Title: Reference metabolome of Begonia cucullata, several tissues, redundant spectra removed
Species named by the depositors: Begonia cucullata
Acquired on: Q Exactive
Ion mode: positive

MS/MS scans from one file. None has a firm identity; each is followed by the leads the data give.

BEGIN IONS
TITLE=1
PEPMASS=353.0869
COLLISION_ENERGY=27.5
147.0442 100 C9H7O2+
119.0495 29 C8H7O+
91.0549 14 C7H7+
84.0815 4
86.0970 2
70.0659 2
END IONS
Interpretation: Likely formula C16H16O9 ([M+H]+, ion C16H17O9+). (p = 0.73).
Candidates for C16H16O9 [M+H]+, with the chance of each: COC(=O)CC(C(=O)O)C(OC(=O)C=Cc1ccc(O)cc1)C(=O)O: 0.09; COC(=O)C(CC(=O)O)C(OC(=O)C=Cc1ccc(O)cc1)C(=O)O (in silico): 0.03; something else: 0.88

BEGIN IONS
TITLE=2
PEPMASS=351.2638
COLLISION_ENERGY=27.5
137.0599 100 C8H9O2+
306.2061 8 C18H28NO3+ (loss of C2H7N)
182.1538 5 C11H20NO+ (loss of C9H15NO2)
93.0706 4 C7H9+
122.0368 4
81.0707 3
133.1015 3
105.0702 3
67.0550 3
107.0859 3
95.0862 3
119.0859 3
91.0549 2
109.1018 2
170.1545 2
79.0549 2
69.0707 2
259.2061 2
121.1016 2
135.1171 2
END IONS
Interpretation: Best ion formula, uncertain: C20H35N2O3+. (p = 0.63).
Candidates for C20H31NO3 [M+NH4]+, with the chance of each: N-[(4-hydroxy-3-methoxyphenyl)methyl]dodec-9-enamide, CCC=CCCCCCCCC(=O)NCc1ccc(O)c(OC)c1: 0.14; N-[(4-ethoxy-3-methoxyphenyl)methyl]-8-methylnon-6-enamide, CCOc1ccc(CNC(=O)CCCCC=CC(C)C)cc1OC: 0.10; something else: 0.76

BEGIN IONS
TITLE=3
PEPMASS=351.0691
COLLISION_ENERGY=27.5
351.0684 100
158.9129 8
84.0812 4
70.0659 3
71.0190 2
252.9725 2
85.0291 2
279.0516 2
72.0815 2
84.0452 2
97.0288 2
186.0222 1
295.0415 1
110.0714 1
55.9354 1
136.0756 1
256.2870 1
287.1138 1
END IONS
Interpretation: By mass alone: 136.0756 C8H10NO+, 110.0714 C5H8N3+, 97.0288 C5H5O2+, 85.0291 C4H5O2+, 84.0812 C5H10N+.

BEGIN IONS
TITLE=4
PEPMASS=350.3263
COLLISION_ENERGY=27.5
151.0966 100 C6H15O4+ (loss of C13H29N)
57.0708 85 C4H9+
71.0863 71 C5H11+
89.0603 69
85.1018 48 C6H13+
333.3003 38 C19H41O4+ (loss of NH3)
133.0862 17
109.0651 7 C7H9O+
99.1174 7 C7H15+
289.2155 6
69.0706 6 C5H9+
93.0703 6 C7H9+
81.0704 6 C6H9+
107.0705 5 C4H11O3+
55.0550 5 C4H7+
127.1482 4 C9H19+
95.0862 4
105.0702 4
67.0552 4
79.0549 4
87.0446 4
121.1012 3
133.1017 3
113.1330 3
91.0548 3
95.0495 3
165.1273 3
55.0187 2
107.0863 2
119.0855 2
163.1123 2
123.1171 2
END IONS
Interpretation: [M+NH4]+ of C19H40O4; a weak lead is 2-[2-(2-tridecoxyethoxy)ethoxy]ethanol, CCCCCCCCCCCCCOCCOCCOCCO or something close to it. Likely class: Organooxygen compounds. (p = 0.57).
Candidates for C19H40O4 [M+NH4]+, with the chance of each: 2-[2-(2-tridecoxyethoxy)ethoxy]ethanol, CCCCCCCCCCCCCOCCOCCOCCO: 0.57; 2-[2-[2-(11-methyldodecoxy)ethoxy]ethoxy]ethanol, CC(C)CCCCCCCCCCOCCOCCOCCO: 0.07; something else: 0.36

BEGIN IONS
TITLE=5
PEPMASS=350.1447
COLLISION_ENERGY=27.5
171.0653 100 C8H11O4+ (loss of C6H13NO5)
139.0391 70 C7H7O3+
111.0444 24 C6H7O2+
85.0291 12 C4H5O2+
65.0394 5 C5H5+
97.0289 4
93.0340 3
145.0495 3
83.0497 3
69.0342 3
121.0400 3
147.0443 2
127.0390 2
68.9978 2
70.0658 2
156.0417 2
END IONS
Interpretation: [M+NH4]+ of C14H20O9; a weak lead is COc1ccc(O)c(OC2OC(CO)C(O)C(O)C2O)c1OC or something close to it. Likely class: Organooxygen compounds. (p = 0.51).
Candidates for C14H20O9 [M+NH4]+, with the chance of each: Koaburaside, COc1cc(OC2OC(CO)C(O)C(O)C2O)cc(OC)c1O: 0.23; Leonuriside A, COc1cc(O)cc(OC)c1OC1OC(CO)C(O)C(O)C1O: 0.10; COc1ccc(O)c(OC2OC(CO)C(O)C(O)C2O)c1OC: 0.05; something else: 0.62

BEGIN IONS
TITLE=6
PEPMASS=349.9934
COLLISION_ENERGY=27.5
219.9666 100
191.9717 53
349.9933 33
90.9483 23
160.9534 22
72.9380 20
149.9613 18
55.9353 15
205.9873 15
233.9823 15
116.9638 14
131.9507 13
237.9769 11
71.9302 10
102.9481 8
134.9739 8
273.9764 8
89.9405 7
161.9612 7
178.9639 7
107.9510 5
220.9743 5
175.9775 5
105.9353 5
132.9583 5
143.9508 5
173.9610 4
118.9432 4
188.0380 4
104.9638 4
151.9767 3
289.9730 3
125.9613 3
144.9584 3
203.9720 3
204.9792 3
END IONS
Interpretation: Reads as inorganic or metal-containing ion. (p = 0.80)

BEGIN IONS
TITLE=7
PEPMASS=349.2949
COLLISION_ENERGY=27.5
89.0603 100
57.0708 40 C4H9+
133.0861 37
195.1229 31 C8H19O5+ (loss of C11H22)
71.0863 27 C5H11+
85.1019 22 C6H13+
349.2946 9 precursor
177.1126 8
107.0709 6 C4H11O3+
151.0968 5 C6H15O4+ (loss of C13H26O)
105.0704 4 C8H9+
69.0708 4
81.0708 4
91.0548 4
73.0656 4
99.1174 3
130.0861 3
93.0705 3
119.0857 3
55.0552 3
121.1016 3
67.0550 2
79.0550 2
83.0862 2
107.0860 2
95.0861 2
97.1018 2
145.1014 2
275.2010 2
131.0859 2
END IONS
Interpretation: [M+H]+ of C19H40O5; probably 2-[2-[2-(2-undecoxyethoxy)ethoxy]ethoxy]ethanol, CCCCCCCCCCCOCCOCCOCCOCCO or a near isomer. (p = 0.71).
Candidates for C19H40O5 [M+H]+, with the chance of each: 2-[2-[2-(2-undecoxyethoxy)ethoxy]ethoxy]ethanol, CCCCCCCCCCCOCCOCCOCCOCCO: 0.71; something else: 0.29

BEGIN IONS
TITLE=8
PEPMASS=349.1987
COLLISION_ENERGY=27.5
349.1989 100 precursor
275.2006 12 C18H27O2+ (loss of H3NaO3)
93.0704 10 C7H9+
79.0549 9 C6H7+
81.0705 8 C6H9+
91.0548 8 C7H7+
67.0551 7 C5H7+
105.0704 7 C8H9+
107.0860 6 C8H11+
133.1016 5 C10H13+
55.0551 4 C4H7+
69.0708 4 C5H9+
119.0858 4 C9H11+
145.1013 4 C11H13+
131.0854 4 C10H11+
121.1015 3 C9H13+
57.0344 3 C3H5O+
147.1168 3 C11H15+
95.0860 3 C7H11+
95.0497 3 C6H7O+
159.1175 2 C12H15+ (loss of C6H15NaO5)
257.1906 2 C18H25O+ (loss of H5NaO4)
107.0497 2 C7H7O+
117.0703 2 C9H9+
109.0657 2 C7H9O+
97.0655 2 C6H9O+
149.0962 2 C10H13O+
109.1016 2 C8H13+
55.0186 2 C3H3O+
83.0863 2 C6H11+
83.0497 1 C5H7O+
123.0811 1 C8H11O+
125.0964 1 C8H13O+
53.0395 1 C4H5+
161.1328 1 C12H17+ (loss of C6H13NaO5)
81.0343 1 C5H5O+
END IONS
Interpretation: Likely formula C18H30O5 ([M+Na]+, ion C18H30NaO5+). (p = 0.81)

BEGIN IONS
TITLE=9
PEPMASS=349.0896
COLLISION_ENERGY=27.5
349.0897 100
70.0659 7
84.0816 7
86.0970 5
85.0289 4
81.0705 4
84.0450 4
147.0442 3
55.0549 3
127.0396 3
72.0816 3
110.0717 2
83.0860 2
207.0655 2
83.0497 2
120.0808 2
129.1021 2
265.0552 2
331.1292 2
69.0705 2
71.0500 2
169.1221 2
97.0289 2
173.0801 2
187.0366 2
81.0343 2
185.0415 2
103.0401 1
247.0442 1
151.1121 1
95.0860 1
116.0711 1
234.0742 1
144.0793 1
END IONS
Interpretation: Mass differences fit C6H10O5 to 187.0366. By mass alone: 151.1121 C10H15O+, 129.1021 C6H13N2O+, 127.0396 C6H7O3+, 120.0808 C8H10N+, 116.0711 C5H10NO2+, 110.0717 C5H8N3+, 97.0289 C5H5O2+, 95.0860 C7H11+, 86.0970 C5H12N+, 85.0289 C4H5O2+, 84.0450 C4H6NO+, 83.0860 C6H11+, 83.0497 C5H7O+, 81.0705 C6H9+, 69.0705 C5H9+.

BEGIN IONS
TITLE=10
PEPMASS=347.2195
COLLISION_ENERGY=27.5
347.2194 100 precursor
135.0805 1 C9H11O+
121.1017 1 C9H13+
119.0859 1 C9H11+
95.0861 1 C7H11+
81.0705 1 C6H9+
91.0545 1 C7H7+
131.0859 1 C10H11+
277.1412 1 C14H22NaO4+ (loss of C5H10)
93.0705 1 C7H9+
105.0702 1 C8H9+
163.1116 1 C11H15O+ (loss of C8H17NaO3)
57.0706 1 C4H9+
67.0550 1 C5H7+
71.0937 1
107.0858 1 C8H11+
133.1008 1 C10H13+
109.1015 1 C8H13+
159.1162 1
171.1171 1 C13H15+ (loss of C6H17NaO4)
185.1323 1 C14H17+ (loss of C5H15NaO4)
89.0699 1
147.1169 1 C11H15+
149.0123 1
END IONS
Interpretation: Best ion formula, uncertain: C19H32NaO4+. (p = 0.66)

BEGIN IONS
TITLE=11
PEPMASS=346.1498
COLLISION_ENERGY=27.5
107.0496 100 C7H7O+
167.0704 48 C9H11O3+ (loss of C6H13NO5)
85.0291 24 C4H5O2+
184.0968 14 C9H14NO3+ (loss of C6H10O5)
152.0706 8 C8H10NO2+ (loss of C7H14O6)
97.0290 7 C5H5O2+
145.0496 6 C6H9O4+
69.0343 6 C4H5O+
127.0393 4 C6H7O3+
180.0865 4
81.0343 3
72.0817 3
61.0293 3
124.0758 3
346.1477 2 precursor
79.0548 2
END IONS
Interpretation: [M+NH4]+ of C15H20O8; a weak lead is COC(=O)Cc1ccc(OC2OC(CO)C(O)C(O)C2O)cc1 or something close to it. (p = 0.65).
Candidates for C15H20O8 [M+NH4]+, with the chance of each: COC(=O)Cc1ccc(OC2OC(CO)C(O)C(O)C2O)cc1: 0.65; Dihydromelilotoside, O=C(O)CCc1ccccc1OC1OC(CO)C(O)C(O)C1O: 0.03; something else: 0.32

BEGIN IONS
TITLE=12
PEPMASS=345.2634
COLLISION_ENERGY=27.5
81.0706 100 C6H9+
67.0551 92 C5H7+
121.1015 80 C9H13+
93.0705 76 C7H9+
95.0861 75 C7H11+
79.0549 72 C6H7+
277.2165 64 C18H29O2+ (loss of CH8O3)
107.0859 51 C8H11+
135.1170 51 C10H15+
69.0707 43 C5H9+
91.0548 37 C7H7+
109.1016 35 C8H13+
55.0551 30 C4H7+
119.0857 29 C9H11+
71.0500 29 C4H7O+
105.0702 28 C8H9+
133.1012 25 C10H13+
131.0858 23 C10H11+
85.0656 22 C5H9O+
83.0864 21 C6H11+
259.2056 21 C18H27O+ (loss of CH10O4)
125.0963 19 C8H13O+
97.1018 19 C7H13+
97.0653 18 C6H9O+
145.1014 18 C11H13+
99.0810 17 C6H11O+
139.1118 16 C9H15O+
149.1326 16 C11H17+ (loss of C8H20O5)
291.1958 15
111.0810 15 C7H11O+
309.2430 15 C19H33O3+ (loss of 2 H2O)
291.2316 14 C19H31O2+ (loss of 3 H2O)
159.1169 14 C12H15+ (loss of C7H22O5)
149.0961 14 C10H13O+ (loss of C9H24O4)
95.0496 14 C6H7O+
83.0498 12 C5H7O+
END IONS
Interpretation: A weak lead: FA 18:1;O3 methyl ester, C19H36O5, [M+H]+. (p = 0.51)

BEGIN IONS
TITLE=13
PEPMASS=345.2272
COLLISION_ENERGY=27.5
242.2390 100
67.0551 52 C5H7+
81.0706 48 C6H9+
55.0552 47 C4H7+
79.0549 46 C6H7+
241.2359 45
93.0705 44 C7H9+
83.0498 43 C5H7O+
109.1016 42 C8H13+
91.0550 40 C7H7+
95.0497 40 C6H7O+
107.0861 36 C8H11+
95.0861 34 C7H11+
83.0863 33 C6H11+
97.1018 33 C7H13+
105.0705 31 C8H9+
69.0708 30 C5H9+
240.2324 30
97.0656 27 C6H9O+
71.0863 27 C5H11+
125.0964 24 C8H13O+
139.1115 24 C9H15O+
177.1277 24 C12H17O+ (loss of C6H16O5)
293.2113 23
119.0858 23 C9H11+
109.0651 23 C7H9O+
111.0809 22 C7H11O+
133.1013 22 C10H13+
131.0857 22 C10H11+
135.0804 21 C9H11O+
121.1016 21 C9H13+
99.0810 20 C6H11O+
117.0702 17 C9H9+
147.1172 17 C11H15+ (loss of C7H18O6)
69.0343 17 C4H5O+
55.0186 16 C3H3O+
END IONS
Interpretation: Likely formula C18H32O6 ([M+H]+, ion C18H33O6+). (p = 0.81)

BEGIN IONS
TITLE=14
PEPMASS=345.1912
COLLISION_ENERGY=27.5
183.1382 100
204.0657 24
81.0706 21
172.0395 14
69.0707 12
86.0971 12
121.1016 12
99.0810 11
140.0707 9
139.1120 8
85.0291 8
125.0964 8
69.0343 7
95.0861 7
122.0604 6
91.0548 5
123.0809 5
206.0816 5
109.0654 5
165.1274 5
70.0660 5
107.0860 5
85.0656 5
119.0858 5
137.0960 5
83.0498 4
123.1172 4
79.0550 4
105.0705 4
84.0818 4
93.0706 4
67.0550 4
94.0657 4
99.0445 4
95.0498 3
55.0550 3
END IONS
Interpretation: Mass differences fit C6H10O5 to 183.1382. By mass alone: 165.1274 C11H17O+, 140.0707 C7H10NO2+, 139.1120 C9H15O+, 125.0964 C8H13O+, 123.0809 C8H11O+, 122.0604 C7H8NO+, 121.1016 C9H13+, 109.0654 C7H9O+, 99.0810 C6H11O+, 95.0861 C7H11+, 91.0548 C7H7+, 86.0971 C5H12N+, 85.0291 C4H5O2+.

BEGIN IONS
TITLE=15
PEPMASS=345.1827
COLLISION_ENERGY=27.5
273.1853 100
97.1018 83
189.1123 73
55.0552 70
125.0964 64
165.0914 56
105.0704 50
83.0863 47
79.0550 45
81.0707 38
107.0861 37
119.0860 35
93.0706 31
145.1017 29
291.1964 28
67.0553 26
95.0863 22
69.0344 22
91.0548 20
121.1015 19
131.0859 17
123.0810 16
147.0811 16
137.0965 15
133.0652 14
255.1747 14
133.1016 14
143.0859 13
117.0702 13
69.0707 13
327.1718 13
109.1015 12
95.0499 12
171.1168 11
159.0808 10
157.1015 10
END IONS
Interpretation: Mass differences fit H2O to 327.1718. By mass alone: 171.1168 C13H15+, 157.1015 C12H13+, 145.1017 C11H13+, 143.0859 C11H11+, 137.0965 C9H13O+, 133.1016 C10H13+, 131.0859 C10H11+, 125.0964 C8H13O+, 123.0810 C8H11O+, 121.1015 C9H13+, 119.0860 C9H11+, 117.0702 C9H9+, 109.1015 C8H13+, 107.0861 C8H11+, 105.0704 C8H9+, 97.1018 C7H13+, 95.0863 C7H11+, 93.0706 C7H9+, 91.0548 C7H7+.

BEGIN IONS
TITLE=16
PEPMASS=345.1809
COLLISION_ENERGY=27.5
313.1546 100 C18H21N2O3+ (loss of CH4O)
281.1286 80 C17H17N2O2+ (loss of C2H8O2)
253.1337 37 C16H17N2O+ (loss of C3H8O3)
237.1023 33
252.1257 18 C16H16N2O+•
345.1798 16 precursor
224.0946 15 C14H12N2O+•
251.1182 11 C16H15N2O+ (loss of C3H10O3)
209.1075 10 C14H13N2+ (loss of C5H12O4)
177.0913 10 C11H13O2+ (loss of C8H12N2O2)
137.0597 9 C8H9O2+
163.0755 4 C10H11O2+ (loss of C9H14N2O2)
249.1029 4 C16H13N2O+ (loss of C3H12O3)
226.1104 4
225.1026 4
81.0705 4
210.1147 4
251.0824 4
199.0865 3
221.1057 3
197.1076 3
196.0995 3
225.1387 3
238.1096 3
195.0922 3
95.0860 3
223.1234 3
93.0703 2
55.0550 2
91.0545 2
109.1016 2
END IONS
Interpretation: Likely formula C19H24N2O4 ([M+H]+, ion C19H25N2O4+). (p = 0.82)
